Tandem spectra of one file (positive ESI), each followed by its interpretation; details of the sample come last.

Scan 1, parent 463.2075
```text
> 69.0699,65 = C5H9+
> 81.0698,178 = C6H9+
> 85.0646,33
> 93.0698,56 = C7H9+
> 95.0854,85 = C7H11+
> 107.0854,71 = C8H11+
> 109.1010,44 = C8H13+
> 119.0853,37
> 121.1010,49 = C9H13+
> 135.1167,39
> 147.1166,42 = C11H15+
> 170.1173,60
> 214.1070,123
> 267.1741,45 = C19H23O+
> 285.1845,40 = C19H25O2+
> 299.0883,1000 = C15H16NaO5+
> 300.0916,93
> 404.2461,36
> 408.2564,36
> 410.2683,80
> 413.2514,88
> 413.7527,34
> 422.2580,43
> 426.2635,85
> 427.2715,43
> 444.2768,46
> 445.2930,36
> 463.2077,686 = C26H32NaO6+ (precursor)
```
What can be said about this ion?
Best ion formula, uncertain: C26H32NaO6+. Retention time: 333 s.

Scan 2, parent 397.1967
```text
> 109.0645,6
> 119.0853,12
> 177.0519,314 = C8H10NaO3+
> 178.0552,14
> 192.1015,7
> 210.1123,7
> 218.0785,11
> 243.1351,258 = C14H20NaO2+
> 244.1384,23
> 370.2373,11
> 397.1976,1000 = C22H30NaO5+ (precursor)
```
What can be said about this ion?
Ion C22H30NaO5+, likely [M+Na]+ of C22H30O5; structure open. Retention time: 333 s.

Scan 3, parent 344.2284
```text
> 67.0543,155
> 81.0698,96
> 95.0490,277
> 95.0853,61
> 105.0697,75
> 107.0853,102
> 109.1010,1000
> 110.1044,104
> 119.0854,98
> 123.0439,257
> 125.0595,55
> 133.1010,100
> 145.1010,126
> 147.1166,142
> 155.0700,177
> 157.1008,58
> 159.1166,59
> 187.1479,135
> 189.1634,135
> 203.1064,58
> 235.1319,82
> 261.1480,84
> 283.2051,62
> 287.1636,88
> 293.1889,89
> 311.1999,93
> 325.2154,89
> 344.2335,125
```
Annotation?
Best ion formula, uncertain: C22H31O3+. The selected precursor is its M+1 isotope peak. Retention time: 337 s.

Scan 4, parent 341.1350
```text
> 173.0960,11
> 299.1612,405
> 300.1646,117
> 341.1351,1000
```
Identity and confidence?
Composition C18H22NaO5+; not identified further. This ion alone may not settle the call. Retention time: 338 s.

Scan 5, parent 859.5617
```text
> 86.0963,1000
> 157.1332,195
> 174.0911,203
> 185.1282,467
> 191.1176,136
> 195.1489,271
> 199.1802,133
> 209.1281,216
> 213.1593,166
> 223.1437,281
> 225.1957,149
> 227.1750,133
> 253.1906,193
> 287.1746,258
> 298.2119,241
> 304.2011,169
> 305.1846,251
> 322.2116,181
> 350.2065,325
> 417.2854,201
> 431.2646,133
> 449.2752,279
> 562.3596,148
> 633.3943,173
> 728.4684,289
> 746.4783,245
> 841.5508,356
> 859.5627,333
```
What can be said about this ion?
Losses from the precursor: H2O to 841.5508. By mass alone: 157.1332 C8H17N2O+, 86.0963 C5H12N+. Possible markers: 86.0963 (leucine or isoleucine immonium). Retention time: 337 s.

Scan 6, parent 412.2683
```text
> 73.0647,68 = C4H9O+
> 85.0647,34
> 91.0540,81 = C7H7+
> 95.0853,31
> 105.0698,226 = C8H9+
> 109.1011,37
> 119.0854,134 = C9H11+
> 143.0337,32
> 145.1010,31
> 147.1167,39
> 159.1167,29
> 161.1322,1000 = C12H17+
> 162.1356,85
> 189.1272,220 = C13H17O+
> 215.1790,46 = C16H23+
> 225.1637,34
> 233.1899,31
> 239.1791,26
> 243.1740,117
> 257.1895,52
> 261.1845,688 = C17H25O2+
> 262.1879,85
> 269.1895,42 = C19H25O+
> 271.2050,36
> 285.1846,64 = C19H25O2+
> 303.1948,36
> 377.2315,239 = C22H33O5+ (loss of H2O + NH3)
> 378.2343,37
```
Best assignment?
Best ion formula, uncertain: C22H38NO6+. A better scan would help confirm this. Retention time: 336 s.

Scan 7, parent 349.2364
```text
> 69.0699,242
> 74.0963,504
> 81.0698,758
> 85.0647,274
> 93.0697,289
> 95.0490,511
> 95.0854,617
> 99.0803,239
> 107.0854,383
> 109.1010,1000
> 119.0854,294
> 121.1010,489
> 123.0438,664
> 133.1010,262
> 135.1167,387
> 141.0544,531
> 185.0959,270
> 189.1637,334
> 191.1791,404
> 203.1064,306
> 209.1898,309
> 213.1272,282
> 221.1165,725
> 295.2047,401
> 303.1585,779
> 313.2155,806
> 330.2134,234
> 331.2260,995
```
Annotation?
Losses from the precursor: H2O to 331.2260, 2 H2O to 313.2155, 3 H2O to 295.2047. By mass alone: 141.0544 C7H9O3+, 135.1167 C10H15+, 133.1010 C10H13+, 123.0438 C7H7O2+, 121.1010 C9H13+, 119.0854 C9H11+, 109.1010 C8H13+, 107.0854 C8H11+, 99.0803 C6H11O+, 95.0854 C7H11+, 95.0490 C6H7O+, 93.0697 C7H9+, 85.0647 C5H9O+, 81.0698 C6H9+, 74.0963 C4H12N+, 69.0699 C5H9+. Retention time: 342 s.

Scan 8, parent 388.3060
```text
> 69.0699,79 = C5H9+
> 81.0698,179 = C6H9+
> 88.0392,338 = C3H6NO2+
> 93.0697,109 = C7H9+
> 95.0854,256 = C7H11+
> 107.0854,163 = C8H11+
> 109.1010,159 = C8H13+
> 119.0854,83 = C9H11+
> 121.1010,145 = C9H13+
> 123.1165,76 = C9H15+
> 133.1010,76 = C10H13+
> 135.1166,150 = C10H15+
> 145.1010,78 = C11H13+
> 147.1165,90 = C11H15+
> 149.1323,79 = C11H17+
> 159.1166,107 = C12H15+
> 173.1322,141 = C13H17+
> 180.0652,69
> 199.1479,119 = C15H19+
> 264.2681,648 = C18H34N+
> 282.2786,643 = C18H36NO+
> 283.2820,71
> 310.2734,486 = C19H36NO2+ (loss of C2H6O3)
> 325.2516,147
> 328.2839,1000 = C19H38NO3+ (loss of C2H4O2)
> 329.2869,129
> 342.2053,149
> 388.3045,170 = C21H42NO5+ (precursor)
```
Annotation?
Ion C21H42NO5+, likely [M+H]+ of C21H41NO5; structure open. Retention time: 341 s.

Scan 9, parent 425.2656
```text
> 67.0543,32 = C5H7+
> 69.0698,32 = C5H9+
> 81.0698,127 = C6H9+
> 83.0854,30 = C6H11+
> 85.0647,64 = C5H9O+
> 93.0699,32 = C7H9+
> 95.0854,79 = C7H11+
> 107.0853,48 = C8H11+
> 109.1011,50 = C8H13+
> 113.0596,46 = C6H9O2+
> 119.0854,31 = C9H11+
> 121.1012,37 = C9H13+
> 157.1008,34 = C12H13+
> 159.1168,30 = C12H15+
> 163.1481,30 = C12H19+
> 165.1634,44 = C12H21+
> 173.0959,34 = C12H13O+
> 214.1071,248
> 227.1428,39 = C16H19O+
> 265.1584,51
> 267.1745,30 = C19H23O+
> 283.1692,43 = C19H23O2+
> 311.2000,38 = C21H27O2+
> 365.2471,44 = C25H33O2+ (loss of H5NaO2)
> 385.2721,33
> 407.2534,150 = C25H36NaO3+ (loss of H2O)
> 408.2535,64
> 425.2643,1000 = C25H38NaO4+ (precursor)
```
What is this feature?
Ion C25H38NaO4+, likely [M+Na]+ of C25H38O4; structure open. A better scan would help confirm this. Retention time: 336 s.
Structure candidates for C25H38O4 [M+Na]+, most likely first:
Oxprenoate, CCCC1CC2=CC(=O)CCC2(C)C2CCC3(C)C(CCC3(O)CCC(=O)O)C12 (18%)
CC(C)=CC1CC(C)C2(CCC3(C)CC4C5C(=CCC32)COC5(O)CC4(C)O)O1 (10%)
Drophiobolin A, CC1=CC(=O)C2C(C=O)=CCC3C(C)(CCC3(O)C(C)CCCC(C)(C)O)CC12 (7%)
CC(C)=CC1CC(C)C2(CCC3(C)CC4C5C(=CCC32)C(O)OC5CC4(C)O)O1 (6%)
other (59%)

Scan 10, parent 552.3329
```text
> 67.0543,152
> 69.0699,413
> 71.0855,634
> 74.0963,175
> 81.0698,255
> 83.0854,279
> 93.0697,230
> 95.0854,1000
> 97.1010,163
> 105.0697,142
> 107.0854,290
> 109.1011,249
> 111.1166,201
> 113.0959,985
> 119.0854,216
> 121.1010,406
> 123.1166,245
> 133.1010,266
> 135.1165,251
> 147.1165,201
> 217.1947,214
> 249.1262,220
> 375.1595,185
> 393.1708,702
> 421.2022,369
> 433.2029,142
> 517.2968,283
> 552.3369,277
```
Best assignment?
Losses from the precursor: H2O + NH3 to 517.2968. By mass alone: 147.1165 C11H15+, 135.1165 C10H15+, 133.1010 C10H13+, 123.1166 C9H15+, 121.1010 C9H13+, 119.0854 C9H11+, 113.0959 C7H13O+, 111.1166 C8H15+, 109.1011 C8H13+, 107.0854 C8H11+, 105.0697 C8H9+, 97.1010 C7H13+, 95.0854 C7H11+, 93.0697 C7H9+, 83.0854 C6H11+, 81.0698 C6H9+, 74.0963 C4H12N+, 71.0855 C5H11+, 69.0699 C5H9+, 67.0543 C5H7+. Retention time: 332 s.

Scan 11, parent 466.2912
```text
> 425.2652,1000 = C25H38NaO4+ (loss of C2H3N)
> 426.2685,149
```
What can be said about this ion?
Best ion formula, uncertain: C27H41NNaO4+. This ion alone may not settle the call. Retention time: 333 s.

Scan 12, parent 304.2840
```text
> 56.0497,32 = C3H6N+
> 57.0701,22
> 58.0653,32 = C3H8N+
> 69.0334,26
> 69.0698,34 = C5H9+
> 71.0854,18
> 74.0599,58 = C3H8NO+
> 81.0697,26
> 88.0755,31 = C4H10NO+
> 93.0697,20
> 95.0854,29
> 107.0854,19
> 113.0595,765 = C6H9O2+
> 114.0629,33
> 118.0860,28
> 122.0809,62 = C4H12NO3+
> 135.1165,18
> 159.1165,30
> 161.1321,18
> 182.0525,18
> 249.1071,34
> 256.2631,265 = C16H34NO+ (loss of CH4O2)
> 257.2665,23
> 258.2206,28
> 259.1694,18
> 286.2156,54
> 286.2731,19
> 304.2840,1000 = C17H38NO3+ (precursor)
```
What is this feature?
[M+H]+ of C17H37NO3; a weak lead is N,N-bis(2-hydroxyethyl)tridecan-1-amine oxide, CCCCCCCCCCCCC[N+]([O-])(CCO)CCO or something close to it. Retention time: 342 s.
Structure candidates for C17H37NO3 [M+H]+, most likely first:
N,N-bis(2-hydroxyethyl)tridecan-1-amine oxide, CCCCCCCCCCCCC[N+]([O-])(CCO)CCO (57%)
other (43%)

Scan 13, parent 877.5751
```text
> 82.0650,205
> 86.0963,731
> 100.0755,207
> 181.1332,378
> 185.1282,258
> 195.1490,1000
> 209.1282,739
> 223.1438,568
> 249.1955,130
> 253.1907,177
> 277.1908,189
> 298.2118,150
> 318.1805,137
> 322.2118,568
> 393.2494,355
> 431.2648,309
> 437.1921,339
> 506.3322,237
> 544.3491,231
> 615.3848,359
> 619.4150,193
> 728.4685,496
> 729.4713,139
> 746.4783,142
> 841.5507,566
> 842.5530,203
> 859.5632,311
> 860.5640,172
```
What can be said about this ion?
Losses from the precursor: H2O to 859.5632. By mass alone: 100.0755 C5H10NO+, 86.0963 C5H12N+, 82.0650 C5H8N+. Possible markers: 86.0963 (leucine or isoleucine immonium). Retention time: 339 s.

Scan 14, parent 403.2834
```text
> 69.0698,199 = C5H9+
> 81.0698,735 = C6H9+
> 93.0697,604 = C7H9+
> 95.0853,1000 = C7H11+
> 105.0697,343 = C8H9+
> 107.0853,744 = C8H11+
> 109.1010,563 = C8H13+
> 119.0853,479 = C9H11+
> 121.1009,805 = C9H13+
> 123.1166,285 = C9H15+
> 133.1009,423 = C10H13+
> 135.1166,544 = C10H15+
> 145.1009,332 = C11H13+
> 147.1165,453 = C11H15+
> 149.0958,205 = C10H13O+
> 149.1322,391 = C11H17+
> 151.0750,248 = C9H11O2+
> 159.1165,402 = C12H15+
> 161.1321,341 = C12H17+
> 173.1320,270 = C13H17+
> 185.1321,213 = C14H17+
> 201.1270,210 = C14H17O+
> 201.1634,290 = C15H21+
> 215.1788,254 = C16H23+
> 349.2516,217 = C25H33O+ (loss of 3 H2O)
> 367.2622,508 = C25H35O2+ (loss of 2 H2O)
> 385.2729,551 = C25H37O3+ (loss of H2O)
> 403.2837,466 = C25H39O4+ (precursor)
```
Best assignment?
[M+H]+ of C25H38O4; best candidate, uncertain: terpestacin, CC1=CCC2(C)C(=O)C(O)=C(C(C)CO)C2CC=C(C)C(O)CCC(C)=CCC1. Retention time: 332 s.
Structure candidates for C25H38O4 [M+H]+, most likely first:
terpestacin, CC1=CCC2(C)C(=O)C(O)=C(C(C)CO)C2CC=C(C)C(O)CCC(C)=CCC1 (51%)
other (49%)

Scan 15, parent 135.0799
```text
> 79.0542,76 = C6H7+ (loss of C3H4O)
> 91.0541,76 = C7H7+ (loss of C2H4O)
> 93.0698,32
> 105.0698,74 = C8H9+ (loss of CH2O)
> 107.0490,56 = C7H7O+ (loss of C2H4)
> 107.0854,1000 = C8H11+ (loss of CO)
> 108.0886,68
> 109.0647,45 = C7H9O+ (loss of C2H2)
> 135.0808,183 = C9H11O+ (precursor)
```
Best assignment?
Ion C9H11O+, likely [M+H]+ of C9H10O; structure open. Class: Benzene and substituted derivatives. Retention time: 345 s.
Structure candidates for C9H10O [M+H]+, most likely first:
3,4-Dimethylbenzaldehyde, Cc1ccc(C=O)cc1C (15%)
2,4-Dimethylbenzaldehyde, Cc1ccc(C=O)c(C)c1 (7%)
3,5-Dimethylbenzaldehyde, Cc1cc(C)cc(C=O)c1 (4%)
other (74%)

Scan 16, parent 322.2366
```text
> 71.0855,60 = C5H11+
> 91.0540,61 = C7H7+
> 95.0853,58 = C7H11+
> 99.0803,65 = C6H11O+
> 105.0697,92 = C8H9+
> 109.0646,90 = C7H9O+
> 117.0696,72 = C9H9+
> 119.0853,83 = C9H11+
> 137.0596,70 = C8H9O2+
> 145.1010,754 = C11H13+
> 157.1011,71 = C12H13+
> 159.1166,608 = C12H15+
> 161.1321,101 = C12H17+
> 171.1163,60 = C13H15+
> 173.1322,72 = C13H17+
> 185.1322,222
> 187.1116,635
> 187.1471,64 = C14H19+
> 189.1633,86 = C14H21+
> 205.1220,200 = C13H17O2+
> 213.1635,195 = C16H21+
> 217.1582,71 = C15H21O+
> 231.1740,904 = C16H23O+ (loss of C3H9NO2)
> 232.1772,90
> 241.1585,68 = C17H21O+ (loss of C2H11NO2)
> 259.1689,571 = C17H23O2+ (loss of C2H9NO)
> 277.1793,1000 = C17H25O3+ (loss of C2H7N)
> 278.1829,106
```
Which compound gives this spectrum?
Best ion formula, uncertain: C19H32NO3+. Retention time: 334 s.

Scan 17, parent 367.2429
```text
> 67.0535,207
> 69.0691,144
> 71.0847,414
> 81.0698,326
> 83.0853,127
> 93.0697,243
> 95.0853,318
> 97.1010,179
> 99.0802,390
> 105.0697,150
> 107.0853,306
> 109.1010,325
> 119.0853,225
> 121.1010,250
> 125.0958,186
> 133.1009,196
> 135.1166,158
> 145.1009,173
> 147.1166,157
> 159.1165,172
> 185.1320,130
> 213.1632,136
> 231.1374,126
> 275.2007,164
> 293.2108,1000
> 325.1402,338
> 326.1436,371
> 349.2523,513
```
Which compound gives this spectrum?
By mass alone: 159.1165 C12H15+, 147.1166 C11H15+, 145.1009 C11H13+, 135.1166 C10H15+, 133.1009 C10H13+, 125.0958 C8H13O+, 121.1010 C9H13+, 119.0853 C9H11+, 109.1010 C8H13+, 107.0853 C8H11+, 105.0697 C8H9+, 99.0802 C6H11O+, 97.1010 C7H13+, 95.0853 C7H11+, 93.0697 C7H9+, 83.0853 C6H11+, 81.0698 C6H9+, 69.0691 C5H9+, 67.0535 C5H7+. Retention time: 337 s.

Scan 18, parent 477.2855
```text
> 81.0698,46 = C6H9+
> 93.0697,29
> 95.0854,45 = C7H11+
> 107.0853,33
> 109.1011,41 = C8H13+
> 119.0854,30
> 135.0802,650 = C9H11O+
> 135.1161,28
> 136.0837,37
> 145.1008,35
> 157.1011,35
> 159.1167,36
> 161.0958,29
> 161.1322,30
> 170.1174,33
> 173.0958,178 = C12H13O+
> 186.1124,65
> 187.1477,48 = C14H19+
> 191.1063,28
> 209.1169,1000 = C12H17O3+ (piece *C(C)(C)c1ccc(OCC(O)CO)cc1)
> 210.1203,67
> 214.1069,57
> 229.1584,42 = C16H21O+
> 239.1433,33
> 257.1532,56 = C17H21O2+
> 309.2065,35
> 437.1921,80
> 459.2578,29
```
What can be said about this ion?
Likely CCCCOCCOCC(O)COc1ccc(C(C)(C)c2ccc(OCC(O)CO)cc2)cc1 (C27H40O7, [M+H]+). Retention time: 340 s.
Structure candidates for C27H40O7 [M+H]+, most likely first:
CCCCOCCOCC(O)COc1ccc(C(C)(C)c2ccc(OCC(O)CO)cc2)cc1 (71%)
other (29%)

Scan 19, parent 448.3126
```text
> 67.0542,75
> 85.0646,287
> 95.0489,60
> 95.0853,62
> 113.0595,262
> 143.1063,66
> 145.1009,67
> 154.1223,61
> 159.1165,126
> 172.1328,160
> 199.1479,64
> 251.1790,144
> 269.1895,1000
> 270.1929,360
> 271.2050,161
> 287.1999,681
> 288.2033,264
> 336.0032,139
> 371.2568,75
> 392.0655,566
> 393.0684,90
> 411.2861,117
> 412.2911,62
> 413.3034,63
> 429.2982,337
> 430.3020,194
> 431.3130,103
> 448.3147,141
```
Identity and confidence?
Best ion formula, uncertain: C27H43O5+. The selected precursor is its M+1 isotope peak. Retention time: 335 s.

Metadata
Organism: Alternaria
Mass spectrometer: Q Exactive
Study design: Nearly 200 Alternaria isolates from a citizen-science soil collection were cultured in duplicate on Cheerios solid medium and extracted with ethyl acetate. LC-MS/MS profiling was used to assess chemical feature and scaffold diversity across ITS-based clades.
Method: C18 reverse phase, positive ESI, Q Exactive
Time: 3 weeks
Extract: ethyl acetate
Material: fungal culture extract
Title: Chemical and Genetic Fungal Diversity
